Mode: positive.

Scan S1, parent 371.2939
371.295	100	C25H39O2+ (precursor)
175.148	13	C13H19+
161.132	9	C12H17+
149.133	15	C11H17+
147.117	12	C11H15+
135.117	17	C10H15+
133.101	14	C10H13+
121.101	16	C9H13+
119.086	10	C9H11+
109.101	15	C8H13+
107.086	16	C8H11+
95.086	17	C7H11+
83.086	9	C6H11+
81.070	19	C6H9+
Assignment: [M+H-2H2O]+ of C25H42O4; probably Methyl Deoxycholate, COC(=O)CCC(C)C1CCC2C3CCC4CC(O)CCC4(C)C3CC(O)C12C or a near isomer. Likely class: Steroids and steroid derivatives. Confidence 0.79. Retention 5.1 min.
Possible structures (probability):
0.46 Methyl Deoxycholate, COC(=O)CCC(C)C1CCC2C3CCC4CC(O)CCC4(C)C3CC(O)C12C as [M+H-2H2O]+
0.06 COC(=O)CCC(C)C1CCC2C3C(O)CC4CC(O)CCC4(C)C3CCC12C as [M+H-2H2O]+
0.05 COC(=O)CCC(C)C1CCC2C3CCC4C=CCCC4(C)C3CC(O)C12C as [M+H-H2O]+
0.05 COC(=O)CCC(C)C1CCC2C3CCC4CC(O)CCC4(C)C3C(O)CC12C as [M+H-2H2O]+
0.03 CC(CCC(=O)O)C1(C)CCC2C3C(O)CC4CC(O)CCC4(C)C3CCC21C as [M+H-2H2O]+
0.35 something else

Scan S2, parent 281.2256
281.226	100	C21H29+ (precursor)
239.181	11	C18H23+
230.799	8
225.163	21	C17H21+
224.999	6
212.213	7
211.148	26	C16H19+
199.148	7	C15H19+
197.132	25	C15H17+
185.134	12	C14H17+
182.107	6
155.085	9	C12H11+
141.070	12	C11H9+
95.086	7	C7H11+
Assignment: Ion formula probably C21H29+. Confidence 0.74. Retention 5.2 min.

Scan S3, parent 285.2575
285.257	94	C21H33+ (precursor)
267.211	100
227.180	69	C17H23+
215.180	27	C16H23+
211.148	27
173.133	42	C13H17+
159.117	41	C12H15+
145.101	26	C11H13+
135.117	24	C10H15+
133.102	30	C10H13+
121.102	42	C9H13+
119.086	26	C9H11+
109.102	20	C8H13+
81.071	34	C6H9+
Assignment: Ion formula probably C21H33+. Confidence 0.76. Retention 5.3 min.
Possible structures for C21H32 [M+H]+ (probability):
0.15 C=CC1CCC2C3CCC4=CCCCC4(C)C3CCC12C
0.03 CCC1CCC2C3CC=C4C=CCCC4(C)C3CCC12C (in silico)
0.82 something else

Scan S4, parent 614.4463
191.092	9	C8H15O5+
170.200	7
147.065	8	C6H11O4+
133.086	17	C6H13O3+
131.070	9	C6H11O3+
103.076	10	C5H11O2+
103.039	100	C4H7O3+
89.060	56	C4H9O2+
87.045	16	C4H7O2+
85.102	10	C6H13+
73.065	8	C4H9O+
71.086	28	C5H11+
59.050	11	C3H7O+
57.071	26	C4H9+
Assignment: [M+NH4]+ of C30H60O11; probably CCCCCCCCCCCCOCCOCCOCCOCCOCCOCCOCCOCCOCC(=O)O or a near isomer. Confidence 0.72. Retention 5.9 min.
Possible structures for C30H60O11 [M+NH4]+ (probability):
0.72 CCCCCCCCCCCCOCCOCCOCCOCCOCCOCCOCCOCCOCC(=O)O
0.28 something else

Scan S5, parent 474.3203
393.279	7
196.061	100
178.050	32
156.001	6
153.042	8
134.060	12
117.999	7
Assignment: Candidate ion formulas, none certain: C28H44NO5+ 0.73. Assuming C28H44NO5+: fragments: 393.279 C27H37O2+, 196.061 C9H10NO4+, 178.050 C9H8NO3+, 134.060 C8H8NO+. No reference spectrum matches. Retention 6.0 min.

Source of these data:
Source: Homo sapiens
MS platform: Q Exactive
Clinical group: rheumatoid arthritis
Method: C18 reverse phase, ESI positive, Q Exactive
Extract: methanol-water (1:1)
Material: feces
Time: visit T2
Treatment: anti-inflammatory diet
Study: Pilot Anti-inflammatory Diet in Rheumatoid Arthritis Patients with Active Disease
